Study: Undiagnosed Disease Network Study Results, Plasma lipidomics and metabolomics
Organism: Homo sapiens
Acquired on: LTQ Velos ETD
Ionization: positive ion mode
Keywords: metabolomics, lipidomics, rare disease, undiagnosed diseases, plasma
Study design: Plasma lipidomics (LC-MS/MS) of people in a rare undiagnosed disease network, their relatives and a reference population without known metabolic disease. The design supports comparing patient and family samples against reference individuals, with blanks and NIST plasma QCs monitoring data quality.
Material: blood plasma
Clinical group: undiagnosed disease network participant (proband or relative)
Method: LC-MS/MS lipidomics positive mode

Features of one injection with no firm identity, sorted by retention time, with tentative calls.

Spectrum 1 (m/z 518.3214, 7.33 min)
104.1071 32
146.9821 999 C2H5NaO4P+
239.2377 11
257.2479 17
313.2744 687 C19H37O3+
335.2561 31
459.2491 981 C21H41NaO7P+ (C3H9N lost)
518.3226 208 precursor
Call: Tentatively the lipid LPC 16:0 (C24H50NO7P, [M+Na]+).

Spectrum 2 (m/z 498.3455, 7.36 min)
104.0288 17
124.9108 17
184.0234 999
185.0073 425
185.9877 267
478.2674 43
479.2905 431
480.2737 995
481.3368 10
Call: Ion formula probably C24H51NO7P+. What was isolated is the M+2 isotope of that ion.

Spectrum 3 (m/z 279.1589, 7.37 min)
95.0853 174 C7H11+ (C9H12O4 lost)
109.1011 104 C8H13+ (C8H10O4 lost)
123.1169 86 C9H15+ (C7H8O4 lost)
135.1167 35
137.1324 68 C10H17+ (C6H6O4 lost)
149.0234 999 C8H5O3+ (C8H18O lost)
151.1482 33
173.1330 35
223.1693 33
261.2223 37
Call: Ion C16H23O4+, likely [M+H]+ of C16H22O4; structure open.
Ranked candidates for C16H22O4 [M+H]+: 0.20 Dibutyl phthalate, CCCCOC(=O)c1ccccc1C(=O)OCCCC; 0.11 Diisobutyl phthalate, CC(C)COC(=O)c1ccccc1C(=O)OCC(C)C; 0.06 MEHP, CCCCC(CC)COC(=O)c1ccccc1C(=O)O; 0.04 Octyl hydrogen phthalate, CCCCCCCCOC(=O)c1ccccc1C(=O)O; 0.59 none of these

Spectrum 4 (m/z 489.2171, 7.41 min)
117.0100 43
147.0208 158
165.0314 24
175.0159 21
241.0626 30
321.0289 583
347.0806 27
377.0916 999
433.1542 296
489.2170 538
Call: Precursor loses C4H8 to 433.1542. Ranked ion formulas (unconfirmed): C23H39O7P2+, score 0.14. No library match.

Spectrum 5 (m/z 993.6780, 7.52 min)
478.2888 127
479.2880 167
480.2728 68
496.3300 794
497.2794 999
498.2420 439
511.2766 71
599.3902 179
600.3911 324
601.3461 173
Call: Ion formula probably C48H101N2O14P2+. What was isolated is the M+2 isotope of that ion.

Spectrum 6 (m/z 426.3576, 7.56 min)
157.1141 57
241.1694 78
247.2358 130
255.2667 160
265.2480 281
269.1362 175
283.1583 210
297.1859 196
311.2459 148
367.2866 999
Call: Ion formula probably C25H48NO4+.

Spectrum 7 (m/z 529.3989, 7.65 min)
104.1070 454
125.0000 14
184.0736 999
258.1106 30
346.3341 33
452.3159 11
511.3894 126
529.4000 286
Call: Precursor loses H2O to 511.3894. Ranked ion formulas (unconfirmed): C32H53N2O4+, score 0.78; C25H58N2O7P+, score 0.20. If right, neutral C32H52N2O4, [M+H]+. Assuming C32H53N2O4+: assigned ions: 511.3894 C32H51N2O3+, 104.1070 C5H14NO+. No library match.

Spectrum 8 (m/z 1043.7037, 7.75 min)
104.1070 551 C5H14NO+
125.0000 28
184.0737 970 C5H15NO4P+
185.0773 28
258.1106 32
339.2899 28
504.3457 180
505.3491 33
522.3564 999
523.3591 198
Call: The ion is C52H105N2O14P2+. Class: Glycerophospholipids.

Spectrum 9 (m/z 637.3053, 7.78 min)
147.1172 25
239.0475 22
337.0242 121 C11H15O8P2+
393.0870 248 C15H23O8P2+
469.1187 68 C21H27O8P2+ (C12H24 lost)
525.1814 474 C25H35O8P2+ (C8H16 lost)
526.1846 28
581.2435 999 C29H43O8P2+ (C4H8 lost)
582.2482 74
637.3066 94 precursor
Call: Ion formula probably C33H51O8P2+.
Ranked candidates for C33H50O8P2 [M+H]+: 0.47 CC(C)(C)c1ccc(OP2(=O)OCC3(CO2)COP(=O)(Oc2ccc(C(C)(C)C)cc2C(C)(C)C)OC3)c(C(C)(C)C)c1; 0.53 none of these

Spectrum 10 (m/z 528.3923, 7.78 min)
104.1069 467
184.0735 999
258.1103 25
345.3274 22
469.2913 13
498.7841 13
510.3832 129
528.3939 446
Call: Precursor loses H2O to 510.3832. By mass alone: 104.1069 C5H14NO+. Possible markers: 104.1069 (choline). Ranked ion formulas (unconfirmed): C28H55N3O4P+, score 0.15. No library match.

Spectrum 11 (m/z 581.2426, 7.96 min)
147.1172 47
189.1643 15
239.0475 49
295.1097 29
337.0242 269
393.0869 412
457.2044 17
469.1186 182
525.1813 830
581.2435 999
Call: Precursor loses C4H8 to 525.1813. By mass alone: 147.1172 C11H15+. Ranked ion formulas (unconfirmed): C29H43O8P2+, score 0.13. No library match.

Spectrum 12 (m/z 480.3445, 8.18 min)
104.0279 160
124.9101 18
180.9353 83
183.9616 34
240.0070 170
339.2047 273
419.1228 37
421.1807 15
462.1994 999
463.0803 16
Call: Ion formula probably C24H51NO6P+. Some main peaks are unassigned, so the spectrum may be mixed.

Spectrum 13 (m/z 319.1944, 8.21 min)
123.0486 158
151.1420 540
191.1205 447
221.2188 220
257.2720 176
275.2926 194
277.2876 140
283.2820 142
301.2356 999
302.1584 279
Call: Ion formula probably C15H28NO6+. What was isolated is the M+1 isotope of that ion.

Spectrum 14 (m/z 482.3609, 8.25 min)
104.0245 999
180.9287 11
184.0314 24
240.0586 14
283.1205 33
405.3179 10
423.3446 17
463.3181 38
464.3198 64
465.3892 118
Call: Ion formula probably C24H53NO6P+. This scan alone may not settle the call.

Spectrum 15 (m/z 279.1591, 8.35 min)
95.0853 113 C7H11+ (C9H12O4 lost)
109.1013 94 C8H13+ (C8H10O4 lost)
123.1170 74 C9H15+ (C7H8O4 lost)
135.1177 26
137.1327 58 C10H17+ (C6H6O4 lost)
149.0236 999 C8H5O3+ (C8H18O lost)
151.1481 27
173.1320 27
195.1371 25
261.2220 59
Call: [M+H]+ of C16H22O4; a weak lead is Dibutyl phthalate, CCCCOC(=O)c1ccccc1C(=O)OCCCC or something close to it.
Ranked candidates for C16H22O4 [M+H]+: 0.50 Dibutyl phthalate, CCCCOC(=O)c1ccccc1C(=O)OCCCC; 0.07 Diisobutyl phthalate, CC(C)COC(=O)c1ccccc1C(=O)OCC(C)C; 0.05 MEHP, CCCCC(CC)COC(=O)c1ccccc1C(=O)O; 0.38 none of these

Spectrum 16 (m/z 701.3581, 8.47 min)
189.0314 143 C7H10O4P+
241.0629 220 C11H14O4P+
245.0940 375 C11H18O4P+
297.1257 16
301.1567 30
315.1364 15
345.1465 22
371.1988 20
401.2090 999 C20H34O6P+
701.3588 18 precursor
Call: Ion formula probably C35H59O10P2+.

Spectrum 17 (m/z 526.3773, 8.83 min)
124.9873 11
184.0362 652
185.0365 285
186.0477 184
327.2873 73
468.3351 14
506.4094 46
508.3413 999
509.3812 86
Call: Ion formula probably C26H55NO7P+. What was isolated is the M+2 isotope of that ion.

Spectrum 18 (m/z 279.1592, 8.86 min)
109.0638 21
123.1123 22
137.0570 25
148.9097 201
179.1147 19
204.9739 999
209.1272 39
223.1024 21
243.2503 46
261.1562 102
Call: The ion is C16H23O4+. This scan alone may not settle the call. Some main peaks are unassigned, so the spectrum may be mixed.

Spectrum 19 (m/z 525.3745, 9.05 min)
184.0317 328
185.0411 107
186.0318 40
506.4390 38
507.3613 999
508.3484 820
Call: Ion formula probably C26H55NO7P+. What was isolated is the M+1 isotope of that ion.

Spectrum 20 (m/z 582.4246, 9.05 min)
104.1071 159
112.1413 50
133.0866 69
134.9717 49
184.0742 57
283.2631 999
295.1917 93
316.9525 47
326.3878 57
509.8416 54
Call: By mass alone: 133.0866 C6H13O3+, 104.1071 C5H14NO+. Possible markers: 104.1071 (choline). No formula scored well. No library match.

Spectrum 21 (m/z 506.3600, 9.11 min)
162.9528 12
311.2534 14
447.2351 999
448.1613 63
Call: Ion formula probably C26H53NO6P+.

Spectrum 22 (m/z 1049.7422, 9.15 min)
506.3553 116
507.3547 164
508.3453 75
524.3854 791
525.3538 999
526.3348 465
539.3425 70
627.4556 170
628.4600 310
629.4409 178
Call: Ion formula probably C52H109N2O14P2+. What was isolated is the M+2 isotope of that ion.

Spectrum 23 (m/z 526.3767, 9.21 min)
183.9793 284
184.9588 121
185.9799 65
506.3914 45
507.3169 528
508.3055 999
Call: Ion formula probably C26H55NO7P+. What was isolated is the M+2 isotope of that ion.

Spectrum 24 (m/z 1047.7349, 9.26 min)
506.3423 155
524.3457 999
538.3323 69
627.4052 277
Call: The ion is C52H109N2O14P2+. This scan alone may not settle the call. Some main peaks are unassigned, so the spectrum may be mixed.

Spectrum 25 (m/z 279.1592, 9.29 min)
95.0855 70 C7H11+ (C9H12O4 lost)
109.1007 36
123.1169 43 C9H15+ (C7H8O4 lost)
137.1331 47 C10H17+ (C6H6O4 lost)
149.0235 999 C8H5O3+ (C8H18O lost)
149.1335 20
151.1472 15
165.1655 11
173.1324 15
261.2212 17
Call: [M+H]+ of C16H22O4; a weak lead is Dibutyl phthalate, CCCCOC(=O)c1ccccc1C(=O)OCCCC or something close to it.
Ranked candidates for C16H22O4 [M+H]+: 0.52 Dibutyl phthalate, CCCCOC(=O)c1ccccc1C(=O)OCCCC; 0.07 Diisobutyl phthalate, CC(C)COC(=O)c1ccccc1C(=O)OCC(C)C; 0.05 MEHP, CCCCC(CC)COC(=O)c1ccccc1C(=O)O; 0.36 none of these

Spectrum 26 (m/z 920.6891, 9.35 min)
97.1011 78 C7H13+
104.1077 24
111.1167 54 C8H15+
113.0599 24
117.0910 164 C6H13O2+
131.0702 79 C6H11O3+
133.0861 999 C6H13O3+
175.0966 23
177.1123 297 C8H17O4+
513.2888 23
Call: Ion C46H98NO16+, likely [M+NH4]+ of C46H94O16; structure open.
Ranked candidates for C46H94O16 [M+NH4]+: 0.45 CCCCCCCCCCCCCCCCOCCOCCOCCOCCOCCOCCOCCOCCOCCOCCOCCOCCOCCOCCOCCO; 0.55 none of these

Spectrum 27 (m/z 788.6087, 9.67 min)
97.1010 66 C7H13+
111.1167 38
117.0910 119 C6H13O2+
131.0704 60 C6H11O3+
133.0860 999 C6H13O3+
175.0968 43 C8H15O4+
177.1122 362 C8H17O4+
184.0735 80
221.1382 58 C10H21O5+
313.3100 48 C20H41O2+
Call: [M+NH4]+ of C40H82O13; a weak lead is CCCCCCCCCCCCCCCCOCCOCCOCCOCCOCCOCCOCCOCCOCCOCCOCCOCCO or something close to it.
Ranked candidates for C40H82O13 [M+NH4]+: 0.58 CCCCCCCCCCCCCCCCOCCOCCOCCOCCOCCOCCOCCOCCOCCOCCOCCOCCO; 0.04 CCCCCCCCC(CCCCCC)COCCOCCOCCOCCOCCOCCOCCOCCOCCOCCOCCOCCO; 0.38 none of these

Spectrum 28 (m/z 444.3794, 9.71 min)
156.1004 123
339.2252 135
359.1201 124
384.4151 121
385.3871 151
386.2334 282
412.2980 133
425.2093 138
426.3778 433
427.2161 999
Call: Reads as siloxane background ion. This scan alone may not settle the call.

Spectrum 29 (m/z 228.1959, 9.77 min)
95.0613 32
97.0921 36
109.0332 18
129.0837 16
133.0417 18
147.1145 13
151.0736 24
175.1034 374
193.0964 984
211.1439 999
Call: Ion formula probably C13H26NO2+. Some main peaks are unassigned, so the spectrum may be mixed.

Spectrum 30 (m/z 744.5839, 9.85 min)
97.1009 78 C7H13+
111.1166 54 C8H15+
117.0910 140 C6H13O2+
131.0706 47 C6H11O3+
133.0860 999 C6H13O3+
135.1018 25
175.0959 32
177.1122 287 C8H17O4+
221.1385 35
225.2593 24
Call: [M+NH4]+ of C38H78O12; a weak lead is CCCCCCCCCCCCCCCCOCCOCCOCCOCCOCCOCCOCCOCCOCCOCCOCCO or something close to it.
Ranked candidates for C38H78O12 [M+NH4]+: 0.62 CCCCCCCCCCCCCCCCOCCOCCOCCOCCOCCOCCOCCOCCOCCOCCOCCO; 0.38 none of these

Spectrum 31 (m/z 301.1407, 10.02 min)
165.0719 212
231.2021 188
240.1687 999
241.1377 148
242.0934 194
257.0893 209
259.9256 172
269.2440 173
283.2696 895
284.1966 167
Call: Ion formula probably C16H22NaO4+. This scan alone may not settle the call. Some main peaks are unassigned, so the spectrum may be mixed.

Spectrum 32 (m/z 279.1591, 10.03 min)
95.0857 17
109.1015 21
111.0821 13
121.1022 14
123.1169 15
149.0236 999 C8H5O3+ (C8H18O lost)
149.0966 13
181.9298 12
206.8267 10
Call: [M+H]+ of C16H22O4; a weak lead is Dibutyl phthalate, CCCCOC(=O)c1ccccc1C(=O)OCCCC or something close to it.
Ranked candidates for C16H22O4 [M+H]+: 0.52 Dibutyl phthalate, CCCCOC(=O)c1ccccc1C(=O)OCCCC; 0.07 Diisobutyl phthalate, CC(C)COC(=O)c1ccccc1C(=O)OCC(C)C; 0.05 MEHP, CCCCC(CC)COC(=O)c1ccccc1C(=O)O; 0.36 none of these

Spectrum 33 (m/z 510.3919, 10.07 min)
104.1070 999 C5H14NO+
125.0000 41 C2H6O4P+
184.0737 217 C5H15NO4P+
510.3921 637 precursor
Call: Probably LPC O-18:0, C26H56NO6P, as [M+H]+.

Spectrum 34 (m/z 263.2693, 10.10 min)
104.9923 305
132.1384 999 C7H18NO+ (C7H17NO lost)
146.1538 16
180.9791 26
245.2266 35
Call: Ion formula probably C14H35N2O2+. This scan alone may not settle the call.
